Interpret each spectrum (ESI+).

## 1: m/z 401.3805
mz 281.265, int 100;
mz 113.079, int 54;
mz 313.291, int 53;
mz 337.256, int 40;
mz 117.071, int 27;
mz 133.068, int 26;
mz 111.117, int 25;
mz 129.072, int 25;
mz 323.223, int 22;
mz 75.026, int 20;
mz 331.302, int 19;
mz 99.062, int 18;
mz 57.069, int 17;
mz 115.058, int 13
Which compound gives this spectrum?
No confident formula. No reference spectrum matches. RT = 1024 s

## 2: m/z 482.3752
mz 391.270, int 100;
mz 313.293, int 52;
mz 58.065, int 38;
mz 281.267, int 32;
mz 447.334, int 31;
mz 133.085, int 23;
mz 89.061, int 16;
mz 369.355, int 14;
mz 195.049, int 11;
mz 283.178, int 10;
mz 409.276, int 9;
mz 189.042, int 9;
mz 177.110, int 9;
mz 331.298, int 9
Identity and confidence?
No confident formula. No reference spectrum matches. RT = 1026 s

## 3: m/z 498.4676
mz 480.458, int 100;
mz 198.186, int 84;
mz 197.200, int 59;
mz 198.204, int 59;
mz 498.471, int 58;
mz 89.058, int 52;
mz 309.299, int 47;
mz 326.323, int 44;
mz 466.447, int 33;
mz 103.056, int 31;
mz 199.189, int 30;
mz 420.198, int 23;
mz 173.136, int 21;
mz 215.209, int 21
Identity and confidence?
Neutral losses: H2O to 480.458. No confident formula. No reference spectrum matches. RT = 1027 s

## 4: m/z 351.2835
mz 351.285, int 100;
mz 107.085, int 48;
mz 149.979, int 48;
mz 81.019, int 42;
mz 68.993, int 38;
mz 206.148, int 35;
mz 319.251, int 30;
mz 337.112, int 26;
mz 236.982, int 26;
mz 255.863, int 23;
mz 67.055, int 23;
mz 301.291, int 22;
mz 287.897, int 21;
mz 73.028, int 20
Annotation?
No confident formula. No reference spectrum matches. RT = 1029 s

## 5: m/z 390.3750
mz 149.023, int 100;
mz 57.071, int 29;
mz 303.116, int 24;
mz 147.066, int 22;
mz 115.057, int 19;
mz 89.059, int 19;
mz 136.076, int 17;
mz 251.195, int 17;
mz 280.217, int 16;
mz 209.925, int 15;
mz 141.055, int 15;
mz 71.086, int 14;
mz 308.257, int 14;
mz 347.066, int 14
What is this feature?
No confident formula. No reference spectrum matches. RT = 1030 s

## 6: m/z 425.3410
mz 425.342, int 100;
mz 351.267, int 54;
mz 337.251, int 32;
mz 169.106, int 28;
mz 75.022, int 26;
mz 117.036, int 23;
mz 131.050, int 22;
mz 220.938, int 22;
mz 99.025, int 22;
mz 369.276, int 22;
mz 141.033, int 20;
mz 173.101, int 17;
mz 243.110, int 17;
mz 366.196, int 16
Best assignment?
Neutral losses: C4H8 to 369.276. No confident formula. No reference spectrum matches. RT = 1031 s

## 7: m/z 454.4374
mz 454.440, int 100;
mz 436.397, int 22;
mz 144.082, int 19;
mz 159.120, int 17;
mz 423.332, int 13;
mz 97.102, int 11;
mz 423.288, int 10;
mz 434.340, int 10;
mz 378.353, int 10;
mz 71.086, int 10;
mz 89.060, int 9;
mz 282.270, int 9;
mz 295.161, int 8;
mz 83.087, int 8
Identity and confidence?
No confident formula. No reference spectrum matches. RT = 1031 s

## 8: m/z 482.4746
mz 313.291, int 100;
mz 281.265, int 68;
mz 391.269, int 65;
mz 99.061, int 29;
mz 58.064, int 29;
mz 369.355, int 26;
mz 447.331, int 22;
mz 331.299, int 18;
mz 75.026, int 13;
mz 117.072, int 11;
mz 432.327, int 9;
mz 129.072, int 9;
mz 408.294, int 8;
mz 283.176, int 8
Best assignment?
No confident formula. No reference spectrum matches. RT = 1032 s

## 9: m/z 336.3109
mz 336.311, int 100, label C18H42NO4+ precursor;
mz 319.284, int 51, label C18H39O4+ (NH3 lost);
mz 151.096, int 39, label C6H15O4+ (C12H27N lost);
mz 146.116, int 6;
mz 320.184, int 5;
mz 320.256, int 2;
mz 211.169, int 1;
mz 294.017, int 1;
mz 319.687, int 1;
mz 319.671, int 1;
mz 319.952, int 1;
mz 320.277, int 1
Identity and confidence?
Tentatively Triethylene Glycol Monododecyl Ether, CCCCCCCCCCCCOCCOCCOCCO or a related isomer (C18H38O4, [M+NH4]+). Likely class: Organooxygen compounds. A better scan would help confirm this. RT = 1034 s.
Possible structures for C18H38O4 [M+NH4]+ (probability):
Triethylene Glycol Monododecyl Ether, CCCCCCCCCCCCOCCOCCOCCO, p=67%
2-[2-(2-dodecan-2-yloxyethoxy)ethoxy]ethanol, CCCCCCCCCCC(C)OCCOCCOCCO, p=4%
2-[2-(2-dodecan-3-yloxyethoxy)ethoxy]ethanol, CCCCCCCCCC(CC)OCCOCCOCCO, p=3%
other, p=26%

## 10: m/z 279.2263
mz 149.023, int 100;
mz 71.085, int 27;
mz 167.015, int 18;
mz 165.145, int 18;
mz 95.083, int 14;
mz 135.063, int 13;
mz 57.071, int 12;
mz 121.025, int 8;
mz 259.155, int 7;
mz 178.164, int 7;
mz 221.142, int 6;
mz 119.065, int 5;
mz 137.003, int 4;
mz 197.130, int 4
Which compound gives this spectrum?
No confident formula. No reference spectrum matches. RT = 1036 s

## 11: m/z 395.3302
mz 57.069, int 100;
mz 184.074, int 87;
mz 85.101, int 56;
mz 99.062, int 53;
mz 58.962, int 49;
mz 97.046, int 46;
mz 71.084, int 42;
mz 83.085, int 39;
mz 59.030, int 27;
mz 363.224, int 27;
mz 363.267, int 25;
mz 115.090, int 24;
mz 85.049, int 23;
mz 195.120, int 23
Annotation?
No confident formula. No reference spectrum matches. RT = 1036 s

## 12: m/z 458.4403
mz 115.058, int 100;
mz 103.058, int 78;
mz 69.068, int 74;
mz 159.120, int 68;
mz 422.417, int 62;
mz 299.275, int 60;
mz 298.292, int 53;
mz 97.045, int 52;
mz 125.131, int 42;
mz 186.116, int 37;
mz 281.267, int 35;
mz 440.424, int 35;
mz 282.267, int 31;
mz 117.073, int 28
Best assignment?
Neutral losses: 2 H2O to 422.417. No confident formula. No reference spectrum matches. RT = 1039 s

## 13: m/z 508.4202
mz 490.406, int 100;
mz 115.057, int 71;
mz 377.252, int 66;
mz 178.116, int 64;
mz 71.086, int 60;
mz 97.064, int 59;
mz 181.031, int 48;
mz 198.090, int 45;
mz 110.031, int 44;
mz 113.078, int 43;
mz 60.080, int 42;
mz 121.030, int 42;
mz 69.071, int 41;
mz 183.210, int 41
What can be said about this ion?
Neutral losses: H2O to 490.406. No confident formula. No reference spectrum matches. RT = 1039 s

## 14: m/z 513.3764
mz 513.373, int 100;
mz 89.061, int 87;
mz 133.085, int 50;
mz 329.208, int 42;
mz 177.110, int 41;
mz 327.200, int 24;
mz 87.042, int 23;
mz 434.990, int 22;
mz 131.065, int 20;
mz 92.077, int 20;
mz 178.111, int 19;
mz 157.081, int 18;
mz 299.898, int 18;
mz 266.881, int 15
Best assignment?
No confident formula. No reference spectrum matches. RT = 1040 s

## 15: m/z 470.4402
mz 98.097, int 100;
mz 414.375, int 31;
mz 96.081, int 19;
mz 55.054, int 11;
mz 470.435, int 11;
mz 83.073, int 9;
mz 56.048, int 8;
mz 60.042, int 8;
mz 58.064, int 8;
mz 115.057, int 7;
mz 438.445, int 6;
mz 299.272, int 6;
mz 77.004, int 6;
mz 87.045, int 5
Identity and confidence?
Neutral losses: C4H8 to 414.375. Tentative formulas, best first: C32H56NO+ 0.53. Top candidate: [M+H]+ of C32H55NO. Assuming C32H56NO+: fragments: 414.375 C28H48NO+, 299.272 C22H35+, 98.097 C6H12N+, 96.081 C6H10N+, 58.064 C3H8N+, 56.048 C3H6N+, 55.054 C4H7+. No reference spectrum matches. RT = 1040 s

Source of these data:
Instrument: 6545 Q-TOF LC/MS
This injection: run type: blank
Project: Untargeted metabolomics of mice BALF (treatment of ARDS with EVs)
Keywords: BALF, Mouse, ARDS, Lung inflammation, Extracellular vesicles
